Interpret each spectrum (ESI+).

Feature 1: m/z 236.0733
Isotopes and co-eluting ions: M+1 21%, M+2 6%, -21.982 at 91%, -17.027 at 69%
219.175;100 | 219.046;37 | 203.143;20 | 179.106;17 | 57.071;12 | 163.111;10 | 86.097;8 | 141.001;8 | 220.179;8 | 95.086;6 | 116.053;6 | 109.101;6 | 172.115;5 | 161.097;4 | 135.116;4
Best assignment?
Ion formula probably C12H14NO2S+. This scan alone may not settle the call. It comes off at 956 s. Collision energy 30.

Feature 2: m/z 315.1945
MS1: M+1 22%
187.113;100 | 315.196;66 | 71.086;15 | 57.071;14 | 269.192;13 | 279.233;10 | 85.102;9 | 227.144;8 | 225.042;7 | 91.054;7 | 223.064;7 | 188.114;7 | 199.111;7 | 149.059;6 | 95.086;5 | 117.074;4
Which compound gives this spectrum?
Tentatively CC(C)c1ccc2c(c1)C(=O)CC1C(C)(C(=O)O)CCCC21C or a related isomer (C20H26O3, [M+H]+). Class: Prenol lipids. Confidence 0.50. It comes off at 955 s. Collision energy 30.
Peak formulas, by exact mass: 57.071 = C4H9+; 71.086 = C5H11+; 85.102 = C6H13+; 91.054 = C7H7+; 95.086 = C7H11+; 149.059 = C9H9O2+; 187.113 = C13H15O+; 227.144 = C16H19O+; 315.196 = C20H27O3+ (precursor)
Structure candidates for C20H26O3 [M+H]+, most likely first: CC(C)c1ccc2c(c1)C(=O)CC1C(C)(C(=O)O)CCCC21C (15%); CC(C)c1ccc2c(c1)C(=O)CC1C(C)(OC=O)CCCC21C (6%); other (79%)

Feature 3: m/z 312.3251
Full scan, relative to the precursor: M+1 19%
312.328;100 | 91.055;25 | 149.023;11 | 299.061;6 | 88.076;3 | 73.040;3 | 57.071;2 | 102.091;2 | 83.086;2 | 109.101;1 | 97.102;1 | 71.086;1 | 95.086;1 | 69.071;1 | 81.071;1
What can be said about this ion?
Ion formula probably C20H42NO+. This scan alone may not settle the call. It comes off at 955 s. Collision energy 30.

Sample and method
Organism or sample type: Homo sapiens
MS platform: Agilent 6545 QTOF
Genotype: KDM2B knockdown (shKDM2B)
Extract: 80% methanol
Material: breast cancer cells
Strain: MDA-MB-231
Sample: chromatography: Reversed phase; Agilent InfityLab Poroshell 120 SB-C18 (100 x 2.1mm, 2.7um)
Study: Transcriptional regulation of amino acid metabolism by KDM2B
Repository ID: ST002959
